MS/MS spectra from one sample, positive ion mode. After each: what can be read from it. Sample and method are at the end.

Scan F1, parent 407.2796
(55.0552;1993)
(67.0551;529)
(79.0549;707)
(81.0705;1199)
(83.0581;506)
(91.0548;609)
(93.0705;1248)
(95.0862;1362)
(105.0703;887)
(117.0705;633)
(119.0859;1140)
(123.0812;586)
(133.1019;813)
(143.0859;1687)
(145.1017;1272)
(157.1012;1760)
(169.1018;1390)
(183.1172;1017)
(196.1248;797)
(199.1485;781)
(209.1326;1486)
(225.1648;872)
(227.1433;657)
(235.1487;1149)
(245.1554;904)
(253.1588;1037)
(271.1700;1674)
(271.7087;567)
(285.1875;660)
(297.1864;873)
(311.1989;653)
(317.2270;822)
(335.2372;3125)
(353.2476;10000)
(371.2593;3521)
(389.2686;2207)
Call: Composition C24H39O5+; not identified further. Observed at 398 s.

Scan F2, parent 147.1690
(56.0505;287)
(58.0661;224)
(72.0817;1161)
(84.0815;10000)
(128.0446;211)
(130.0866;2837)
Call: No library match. No confident formula. Observed at 46 s.

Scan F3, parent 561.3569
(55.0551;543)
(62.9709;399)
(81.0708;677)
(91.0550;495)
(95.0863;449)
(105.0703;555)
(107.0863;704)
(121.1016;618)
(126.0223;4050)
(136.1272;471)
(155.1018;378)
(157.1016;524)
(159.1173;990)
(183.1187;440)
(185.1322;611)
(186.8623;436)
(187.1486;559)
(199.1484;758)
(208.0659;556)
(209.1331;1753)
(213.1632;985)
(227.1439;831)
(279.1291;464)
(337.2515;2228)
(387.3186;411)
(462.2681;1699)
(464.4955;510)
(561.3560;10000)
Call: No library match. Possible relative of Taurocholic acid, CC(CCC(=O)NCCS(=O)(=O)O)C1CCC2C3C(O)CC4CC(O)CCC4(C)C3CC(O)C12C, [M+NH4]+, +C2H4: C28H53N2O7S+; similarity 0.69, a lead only. No confident formula. Low-mass fragments fit 159.1173 C12H15+, 157.1016 C12H13+, 121.1016 C9H13+, 107.0863 C8H11+, 105.0703 C8H9+, 95.0863 C7H11+, 91.0550 C7H7+, 81.0708 C6H9+, 55.0551 C4H7+. Observed at 369 s.

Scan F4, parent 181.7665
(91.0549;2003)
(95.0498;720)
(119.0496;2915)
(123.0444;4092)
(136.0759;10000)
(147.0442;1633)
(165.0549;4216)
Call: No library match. No confident formula. Observed at 86 s.

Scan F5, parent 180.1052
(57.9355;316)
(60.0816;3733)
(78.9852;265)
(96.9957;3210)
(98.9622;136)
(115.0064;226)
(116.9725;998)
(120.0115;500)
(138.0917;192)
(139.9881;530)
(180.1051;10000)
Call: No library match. No confident formula. Low-mass fragments fit 60.0816 C3H10N+. Observed at 928 s.

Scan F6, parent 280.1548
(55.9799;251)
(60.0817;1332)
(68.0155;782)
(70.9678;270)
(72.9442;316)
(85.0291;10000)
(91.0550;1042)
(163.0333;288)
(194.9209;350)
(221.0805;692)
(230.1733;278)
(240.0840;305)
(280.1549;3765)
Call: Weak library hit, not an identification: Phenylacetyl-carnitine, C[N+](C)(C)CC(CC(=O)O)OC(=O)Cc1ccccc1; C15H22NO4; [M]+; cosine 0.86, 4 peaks. Tentative formulas, best first: C15H22NO4+, score 0.76. Assuming C15H22NO4+: assigned ions: 91.0550 C7H7+, 85.0291 C4H5O2+, 60.0817 C3H10N+. Observed at 297 s.

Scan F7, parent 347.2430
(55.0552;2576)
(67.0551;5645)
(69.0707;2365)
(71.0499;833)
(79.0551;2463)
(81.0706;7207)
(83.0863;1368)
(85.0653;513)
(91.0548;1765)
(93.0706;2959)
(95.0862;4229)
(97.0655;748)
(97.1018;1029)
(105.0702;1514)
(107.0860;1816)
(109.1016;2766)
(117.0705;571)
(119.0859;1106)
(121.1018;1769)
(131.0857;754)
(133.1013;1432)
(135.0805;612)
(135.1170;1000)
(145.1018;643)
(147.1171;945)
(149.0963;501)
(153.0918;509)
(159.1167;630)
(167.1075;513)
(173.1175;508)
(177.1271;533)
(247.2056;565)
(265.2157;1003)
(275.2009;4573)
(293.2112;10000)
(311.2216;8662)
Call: Ion C18H35O6+, likely [M+H]+ of C18H34O6; structure open. Observed at 367 s.
Annotated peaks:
275.2009: C18H27O2+
173.1175: C9H17O3+
167.1075: C10H15O2+
159.1167: C12H15+
153.0918: C9H13O2+
149.0963: C10H13O+
147.1171: C11H15+
145.1018: C11H13+
135.1170: C10H15+
135.0805: C9H11O+
133.1013: C10H13+
131.0857: C10H11+
121.1018: C9H13+
119.0859: C9H11+
117.0705: C9H9+
109.1016: C8H13+
107.0860: C8H11+
105.0702: C8H9+
97.1018: C7H13+
97.0655: C6H9O+
95.0862: C7H11+
93.0706: C7H9+
91.0548: C7H7+
85.0653: C5H9O+
83.0863: C6H11+
81.0706: C6H9+
79.0551: C6H7+
71.0499: C4H7O+
69.0707: C5H9+
67.0551: C5H7+
55.0552: C4H7+

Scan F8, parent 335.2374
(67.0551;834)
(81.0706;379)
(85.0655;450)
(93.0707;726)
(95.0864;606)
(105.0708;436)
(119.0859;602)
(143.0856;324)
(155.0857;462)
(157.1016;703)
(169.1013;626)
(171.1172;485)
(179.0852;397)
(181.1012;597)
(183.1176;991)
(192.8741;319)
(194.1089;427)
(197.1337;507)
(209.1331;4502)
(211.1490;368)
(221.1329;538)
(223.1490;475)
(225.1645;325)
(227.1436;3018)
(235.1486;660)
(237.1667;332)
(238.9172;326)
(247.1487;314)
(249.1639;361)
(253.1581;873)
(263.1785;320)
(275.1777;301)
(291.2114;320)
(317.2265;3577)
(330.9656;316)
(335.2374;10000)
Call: Best ion formula, uncertain: C24H31O+. May be an in-source fragment. Observed at 400 s.
Annotated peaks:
335.2374: C24H31O+ precursor
291.2114: C22H27+
247.1487: C19H19+
235.1486: C18H19+
227.1436: C16H19O+
225.1645: C17H21+
223.1490: C17H19+
221.1329: C17H17+
211.1490: C16H19+
209.1331: C16H17+
197.1337: C15H17+
183.1176: C14H15+
181.1012: C14H13+
171.1172: C13H15+
169.1013: C13H13+
157.1016: C12H13+
155.0857: C12H11+
143.0856: C11H11+
119.0859: C9H11+
105.0708: C8H9+
95.0864: C7H11+
93.0707: C7H9+
85.0655: C5H9O+
81.0706: C6H9+
67.0551: C5H7+

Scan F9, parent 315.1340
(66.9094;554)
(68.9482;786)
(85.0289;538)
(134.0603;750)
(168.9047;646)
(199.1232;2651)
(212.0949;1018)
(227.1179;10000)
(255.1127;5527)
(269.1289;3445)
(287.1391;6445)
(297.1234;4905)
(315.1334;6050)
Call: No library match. No confident formula. Precursor loses CO to 287.1391, CH2O2 to 269.1289, C2H4O2 to 255.1127. Low-mass fragments fit 85.0289 C4H5O2+. Observed at 344 s.

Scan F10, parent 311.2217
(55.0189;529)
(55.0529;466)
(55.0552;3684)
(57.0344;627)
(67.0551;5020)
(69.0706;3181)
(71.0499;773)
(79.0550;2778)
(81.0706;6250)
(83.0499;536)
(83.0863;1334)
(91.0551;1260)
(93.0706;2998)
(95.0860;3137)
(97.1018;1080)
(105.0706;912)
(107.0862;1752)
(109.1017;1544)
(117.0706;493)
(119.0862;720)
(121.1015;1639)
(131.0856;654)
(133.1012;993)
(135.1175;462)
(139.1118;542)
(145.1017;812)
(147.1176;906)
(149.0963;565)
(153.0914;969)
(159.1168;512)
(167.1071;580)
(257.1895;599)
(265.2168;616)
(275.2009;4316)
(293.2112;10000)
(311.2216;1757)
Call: Composition C18H31O4+; not identified further. Observed at 368 s.
Annotated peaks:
311.2216: C18H31O4+ precursor
275.2009: C18H27O2+
265.2168: C17H29O2+
167.1071: C10H15O2+
159.1168: C12H15+
153.0914: C9H13O2+
149.0963: C10H13O+
147.1176: C11H15+
145.1017: C11H13+
139.1118: C9H15O+
135.1175: C10H15+
133.1012: C10H13+
131.0856: C10H11+
121.1015: C9H13+
119.0862: C9H11+
117.0706: C9H9+
109.1017: C8H13+
107.0862: C8H11+
105.0706: C8H9+
97.1018: C7H13+
95.0860: C7H11+
93.0706: C7H9+
91.0551: C7H7+
83.0863: C6H11+
83.0499: C5H7O+
81.0706: C6H9+
79.0550: C6H7+
71.0499: C4H7O+
69.0706: C5H9+
67.0551: C5H7+
57.0344: C3H5O+
55.0552: C4H7+
55.0189: C3H3O+

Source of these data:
Organism or sample type: Mus musculus domesticus
Instrument: Q Exactive
Material: serum
Dataset: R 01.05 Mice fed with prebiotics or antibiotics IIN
